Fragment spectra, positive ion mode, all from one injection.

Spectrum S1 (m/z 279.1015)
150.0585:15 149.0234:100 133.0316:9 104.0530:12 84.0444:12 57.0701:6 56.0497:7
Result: [M+H]+ of C10H18N2O5S, probably gamma-Glutamylmethionine, CSCCC(NC(=O)CCC(N)C(=O)O)C(=O)O. (p = 0.71). RT = 89 s.
Candidates for C10H18N2O5S [M+H]+, with the chance of each: gamma-Glutamylmethionine, CSCCC(NC(=O)CCC(N)C(=O)O)C(=O)O: 71%; not listed: 29%
Peak formulas, by exact mass: 56.0497 C3H6N+; 57.0701 C4H9+; 84.0444 C4H6NO+; 104.0530 C4H10NS+; 133.0316 C5H9O2S+ (*C(CCSC)C(=O)O); 149.0234 C8H5O3+; 150.0585 C5H12NO2S+ (*NC(CCSC)C(=O)O)

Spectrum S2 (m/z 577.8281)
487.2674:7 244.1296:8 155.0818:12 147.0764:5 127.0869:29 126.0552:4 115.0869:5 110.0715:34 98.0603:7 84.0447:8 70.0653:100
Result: Fragments with one fitting formula: 155.0818 C7H11N2O2+, 147.0764 C5H11N2O3+, 127.0869 C6H11N2O+, 115.0869 C5H11N2O+, 110.0715 C5H8N3+, 98.0603 C5H8NO+, 84.0447 C4H6NO+, 70.0653 C4H8N+. No confident formula. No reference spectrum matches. RT = 180 s

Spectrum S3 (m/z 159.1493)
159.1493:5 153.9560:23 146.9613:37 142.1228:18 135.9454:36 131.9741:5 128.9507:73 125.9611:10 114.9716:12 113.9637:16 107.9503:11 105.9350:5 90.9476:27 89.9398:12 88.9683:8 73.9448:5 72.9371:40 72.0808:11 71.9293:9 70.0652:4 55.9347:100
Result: Likely inorganic or metal-containing ion. (p = 0.80). RT = 68 s

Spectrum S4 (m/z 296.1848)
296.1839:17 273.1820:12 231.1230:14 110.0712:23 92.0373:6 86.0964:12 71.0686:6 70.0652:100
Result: Fragments with one fitting formula: 110.0712 C5H8N3+, 86.0964 C5H12N+, 70.0652 C4H8N+. No confident formula. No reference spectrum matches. RT = 67 s

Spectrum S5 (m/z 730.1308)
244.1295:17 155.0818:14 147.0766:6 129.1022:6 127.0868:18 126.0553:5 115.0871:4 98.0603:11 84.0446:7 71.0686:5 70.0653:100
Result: Fragments with one fitting formula: 155.0818 C7H11N2O2+, 147.0766 C5H11N2O3+, 129.1022 C6H13N2O+, 127.0868 C6H11N2O+, 126.0553 C6H8NO2+, 98.0603 C5H8NO+, 84.0446 C4H6NO+, 70.0653 C4H8N+. No confident formula. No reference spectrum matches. RT = 195 s

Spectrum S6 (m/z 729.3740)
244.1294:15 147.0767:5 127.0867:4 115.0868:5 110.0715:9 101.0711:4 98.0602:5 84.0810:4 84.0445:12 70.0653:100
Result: Fragments with one fitting formula: 115.0868 C5H11N2O+, 110.0715 C5H8N3+, 98.0602 C5H8NO+, 84.0445 C4H6NO+, 70.0653 C4H8N+. No confident formula. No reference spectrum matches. RT = 194 s

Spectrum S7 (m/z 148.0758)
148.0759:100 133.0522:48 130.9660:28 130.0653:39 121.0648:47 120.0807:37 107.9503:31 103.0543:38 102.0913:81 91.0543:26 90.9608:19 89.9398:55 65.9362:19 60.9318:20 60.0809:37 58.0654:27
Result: The ion is C9H10NO+. RT = 101 s

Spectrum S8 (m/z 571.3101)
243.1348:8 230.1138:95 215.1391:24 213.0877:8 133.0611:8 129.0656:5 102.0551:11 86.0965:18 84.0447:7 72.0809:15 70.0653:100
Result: Fragments with one fitting formula: 129.0656 C5H9N2O2+, 102.0551 C4H8NO2+, 86.0965 C5H12N+, 84.0447 C4H6NO+, 72.0809 C4H10N+, 70.0653 C4H8N+. Tentative formulas, best first: C25H43N6O9+, score 0.41. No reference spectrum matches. RT = 213 s

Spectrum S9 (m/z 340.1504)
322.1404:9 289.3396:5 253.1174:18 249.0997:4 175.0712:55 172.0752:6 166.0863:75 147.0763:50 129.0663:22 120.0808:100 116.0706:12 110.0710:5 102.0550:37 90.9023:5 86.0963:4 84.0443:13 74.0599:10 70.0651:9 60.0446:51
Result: Tentatively Ser-Ser-Phe, NC(CO)C(=O)NC(CO)C(=O)NC(Cc1ccccc1)C(=O)O or a related isomer (C15H21N3O6, [M+H]+). Likely class: Polypeptides. (p = 0.61). RT = 179 s.
Candidates for C15H21N3O6 [M+H]+, with the chance of each: Ser-Ser-Phe, NC(CO)C(=O)NC(CO)C(=O)NC(Cc1ccccc1)C(=O)O: 61%; not listed: 39%
Peak formulas, by exact mass: 60.0446 C2H6NO+; 70.0651 C4H8N+; 74.0599 C3H8NO+; 84.0443 C4H6NO+; 86.0963 C5H12N+; 102.0550 C4H8NO2+; 110.0710 C5H8N3+; 116.0706 C5H10NO2+; 120.0808 C8H10N+; 129.0663 C5H9N2O2+; 147.0763 C5H11N2O3+; 166.0863 C9H12NO2+; 172.0752 C11H10NO+; 175.0712 C6H11N2O4+; 322.1404 C15H20N3O5+ (H2O lost)

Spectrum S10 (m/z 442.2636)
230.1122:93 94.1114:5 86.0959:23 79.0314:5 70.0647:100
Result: Fragments with one fitting formula: 86.0959 C5H12N+, 70.0647 C4H8N+. Tentative formulas, best first: C23H40NO5S+, score 0.29. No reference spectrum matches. RT = 190 s

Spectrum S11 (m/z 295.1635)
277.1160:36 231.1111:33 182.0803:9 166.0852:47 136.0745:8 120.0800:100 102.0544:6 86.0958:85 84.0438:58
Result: Tentative composition C13H24N2NaO4+. Another ion of the same compound would help confirm this. (p = 0.72). RT = 190 s.
Peak formulas, by exact mass: 84.0438 C4H6NO+; 86.0958 C5H12N+; 102.0544 C4H8NO2+; 120.0800 C8H10N+

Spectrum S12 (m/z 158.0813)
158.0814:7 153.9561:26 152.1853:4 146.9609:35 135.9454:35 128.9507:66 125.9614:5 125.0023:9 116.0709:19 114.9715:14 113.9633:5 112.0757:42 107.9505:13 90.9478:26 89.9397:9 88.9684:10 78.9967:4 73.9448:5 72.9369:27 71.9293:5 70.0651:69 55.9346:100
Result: The ion is C7H12NO3+. Some main peaks are unassigned, so the spectrum may be mixed. RT = 134 s

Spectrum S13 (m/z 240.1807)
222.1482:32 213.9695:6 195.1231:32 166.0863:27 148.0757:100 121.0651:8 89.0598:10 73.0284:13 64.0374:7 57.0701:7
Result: Tentative composition C10H26NO5+. This scan alone may not settle the call. Some main peaks are unassigned, so the spectrum may be mixed. RT = 176 s

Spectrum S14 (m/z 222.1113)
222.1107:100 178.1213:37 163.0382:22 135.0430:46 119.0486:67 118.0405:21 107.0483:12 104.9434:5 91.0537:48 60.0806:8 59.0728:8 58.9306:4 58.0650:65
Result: Precursor loses CO2 to 178.1213, C3H9N to 163.0382. Fragments with one fitting formula: 91.0537 C7H7+, 60.0806 C3H10N+, 58.0650 C3H8N+. No confident formula. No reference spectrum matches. RT = 188 s

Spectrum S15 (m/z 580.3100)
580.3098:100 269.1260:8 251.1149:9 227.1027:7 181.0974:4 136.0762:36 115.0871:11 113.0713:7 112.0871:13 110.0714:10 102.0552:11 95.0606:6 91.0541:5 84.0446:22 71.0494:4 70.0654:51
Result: Fragments with one fitting formula: 136.0762 C8H10NO+, 115.0871 C5H11N2O+, 113.0713 C5H9N2O+, 112.0871 C5H10N3+, 110.0714 C5H8N3+, 102.0552 C4H8NO2+, 95.0606 C5H7N2+, 91.0541 C7H7+, 84.0446 C4H6NO+, 71.0494 C4H7O+, 70.0654 C4H8N+. No confident formula. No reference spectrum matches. RT = 205 s

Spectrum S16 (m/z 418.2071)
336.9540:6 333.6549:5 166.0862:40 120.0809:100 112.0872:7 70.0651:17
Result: Fragments with one fitting formula: 120.0809 C8H10N+, 112.0872 C5H10N3+, 70.0651 C4H8N+. No confident formula. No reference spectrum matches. RT = 93 s

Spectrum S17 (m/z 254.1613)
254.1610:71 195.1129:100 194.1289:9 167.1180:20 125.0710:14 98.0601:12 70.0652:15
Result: Tentatively Verpacamide A, NC(N)=NCCCC1NC(=O)C2CCCN2C1=O or a related isomer (C11H19N5O2, [M+H]+). (p = 0.60). RT = 64 s.
Candidates for C11H19N5O2 [M+H]+, with the chance of each: Verpacamide A, NC(N)=NCCCC1NC(=O)C2CCCN2C1=O: 60%; not listed: 40%
Peak formulas, by exact mass: 70.0652 C4H8N+; 98.0601 C5H8NO+; 125.0710 C6H9N2O+; 167.1180 C9H15N2O+ (C2H5N3O lost); 194.1289 C10H16N3O+ (CH4N2O lost); 195.1129 C10H15N2O2+ (CH5N3 lost); 254.1610 precursor

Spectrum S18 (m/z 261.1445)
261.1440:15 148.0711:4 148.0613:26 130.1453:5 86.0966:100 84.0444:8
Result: [M+H]+ of C11H20N2O5; probably Leu-Glu, CC(C)CC(N)C(=O)NC(CCC(=O)O)C(=O)O or a near isomer. Likely class: Carboxylic acids and derivatives. (p = 0.86). RT = 66 s.
Candidates for C11H20N2O5 [M+H]+, with the chance of each: Leu-Glu, CC(C)CC(N)C(=O)NC(CCC(=O)O)C(=O)O: 86%; not listed: 14%
Peak formulas, by exact mass: 84.0444 C4H6NO+; 86.0966 C5H12N+; 148.0613 C5H10NO4+; 261.1440 precursor

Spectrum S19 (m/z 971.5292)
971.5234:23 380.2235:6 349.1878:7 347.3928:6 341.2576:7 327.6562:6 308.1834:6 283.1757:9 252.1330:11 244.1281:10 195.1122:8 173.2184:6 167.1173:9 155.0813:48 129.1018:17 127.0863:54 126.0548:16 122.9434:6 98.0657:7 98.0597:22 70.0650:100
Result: Tentative composition C45H71N12O12+. Likely class: Polypeptides. (p = 0.70). RT = 186 s.
Candidates for C45H70N12O12 [M+H]+, with the chance of each: NCCCCC(NC(=O)CNC(=O)C1CCCN1C(=O)C1CCCN1C(=O)C1CCCN1C(=O)C1CCCN1C(=O)C1CCCN1C(=O)CN)C(=O)N1CCCC1C(=O)NC(CCC(N)=O)C(=O)O (in silico): 11%; not listed: 89%
Peak formulas, by exact mass: 70.0650 C4H8N+; 98.0597 C5H8NO+; 126.0548 C6H8NO2+; 127.0863 C6H11N2O+; 129.1018 C6H13N2O+; 155.0813 C7H11N2O2+; 167.1173 C9H15N2O+; 195.1122 C10H15N2O2+; 244.1281 C8H16N6O3+•; 308.1834 C13H22N7O2+; 380.2235 C24H30NO3+; 971.5234 precursor

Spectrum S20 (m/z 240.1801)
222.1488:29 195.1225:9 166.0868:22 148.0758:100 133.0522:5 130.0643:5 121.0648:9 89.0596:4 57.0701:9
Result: Fragments with one fitting formula: 57.0701 C4H9+. No confident formula. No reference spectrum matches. RT = 84 s

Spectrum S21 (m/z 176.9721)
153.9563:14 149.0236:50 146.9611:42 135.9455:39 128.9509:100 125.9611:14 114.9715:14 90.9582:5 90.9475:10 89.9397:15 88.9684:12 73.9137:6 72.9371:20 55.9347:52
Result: Likely inorganic or metal-containing ion. (p = 0.80). RT = 113 s

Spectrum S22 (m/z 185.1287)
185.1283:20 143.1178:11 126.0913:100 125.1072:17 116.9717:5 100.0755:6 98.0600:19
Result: [M+H]+ of C9H16N2O2, probably N-[3-(2-oxopyrrolidin-1-yl)propyl]acetamide, CC(=O)NCCCN1CCCC1=O. (p = 0.77). RT = 173 s.
Candidates for C9H16N2O2 [M+H]+, with the chance of each: N-[3-(2-oxopyrrolidin-1-yl)propyl]acetamide, CC(=O)NCCCN1CCCC1=O: 77%; not listed: 23%
Peak formulas, by exact mass: 98.0600 C5H8NO+ (C4H9NO lost); 100.0755 C5H10NO+ (C4H7NO lost); 125.1072 C7H13N2+ (C2H4O2 lost); 126.0913 C7H12NO+ (*CCCN1CCCC1=O); 143.1178 C7H15N2O+ (C2H2O lost); 185.1283 precursor

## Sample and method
Source: Homo sapiens
MS platform: Q Exactive
Run details: clinical group: cystic fibrosis
Data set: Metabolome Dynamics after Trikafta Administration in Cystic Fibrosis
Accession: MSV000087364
